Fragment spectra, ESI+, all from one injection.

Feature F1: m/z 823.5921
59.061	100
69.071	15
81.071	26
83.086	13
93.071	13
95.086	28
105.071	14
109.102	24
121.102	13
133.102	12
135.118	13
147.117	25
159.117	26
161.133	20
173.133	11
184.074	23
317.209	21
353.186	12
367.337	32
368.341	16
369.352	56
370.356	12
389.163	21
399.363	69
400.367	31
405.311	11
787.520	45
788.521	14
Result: Tentative composition C46H84N2O8P+. Another ion of the same compound would help confirm this. Confidence 0.66. Elutes at 15.4 min.
Peak formulas, by exact mass: 59.061 = C2H7N2+; 69.071 = C5H9+; 81.071 = C6H9+; 83.086 = C6H11+; 93.071 = C7H9+; 95.086 = C7H11+; 105.071 = C8H9+; 109.102 = C8H13+; 121.102 = C9H13+; 133.102 = C10H13+; 135.118 = C10H15+; 147.117 = C11H15+; 159.117 = C12H15+; 161.133 = C12H17+; 173.133 = C13H17+; 317.209 = C15H29N2O5+

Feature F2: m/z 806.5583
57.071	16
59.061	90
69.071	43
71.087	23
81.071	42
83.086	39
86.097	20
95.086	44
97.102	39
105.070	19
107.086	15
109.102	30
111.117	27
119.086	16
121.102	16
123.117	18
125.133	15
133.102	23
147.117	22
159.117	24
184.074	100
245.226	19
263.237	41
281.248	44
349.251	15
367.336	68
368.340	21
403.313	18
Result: By mass alone: 125.133 C9H17+, 123.117 C9H15+, 121.102 C9H13+, 119.086 C9H11+, 111.117 C8H15+, 109.102 C8H13+, 107.086 C8H11+, 105.070 C8H9+, 97.102 C7H13+, 95.086 C7H11+, 86.097 C5H12N+, 83.086 C6H11+, 81.071 C6H9+, 71.087 C5H11+, 69.071 C5H9+, 59.061 C2H7N2+, 57.071 C4H9+. Elutes at 15.5 min.

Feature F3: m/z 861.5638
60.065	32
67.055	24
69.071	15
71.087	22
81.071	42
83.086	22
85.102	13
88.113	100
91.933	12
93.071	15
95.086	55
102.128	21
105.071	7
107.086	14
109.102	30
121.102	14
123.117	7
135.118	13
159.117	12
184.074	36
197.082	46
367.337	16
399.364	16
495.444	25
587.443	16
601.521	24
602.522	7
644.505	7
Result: By mass alone: 135.118 C10H15+, 123.117 C9H15+, 121.102 C9H13+, 109.102 C8H13+, 107.086 C8H11+, 105.071 C8H9+, 102.128 C6H16N+, 95.086 C7H11+, 93.071 C7H9+, 88.113 C5H14N+, 85.102 C6H13+, 83.086 C6H11+, 81.071 C6H9+, 71.087 C5H11+, 69.071 C5H9+, 67.055 C5H7+. Elutes at 15.5 min.

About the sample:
Organism: Homo sapiens
Instrument: Q-Exactive
Preparation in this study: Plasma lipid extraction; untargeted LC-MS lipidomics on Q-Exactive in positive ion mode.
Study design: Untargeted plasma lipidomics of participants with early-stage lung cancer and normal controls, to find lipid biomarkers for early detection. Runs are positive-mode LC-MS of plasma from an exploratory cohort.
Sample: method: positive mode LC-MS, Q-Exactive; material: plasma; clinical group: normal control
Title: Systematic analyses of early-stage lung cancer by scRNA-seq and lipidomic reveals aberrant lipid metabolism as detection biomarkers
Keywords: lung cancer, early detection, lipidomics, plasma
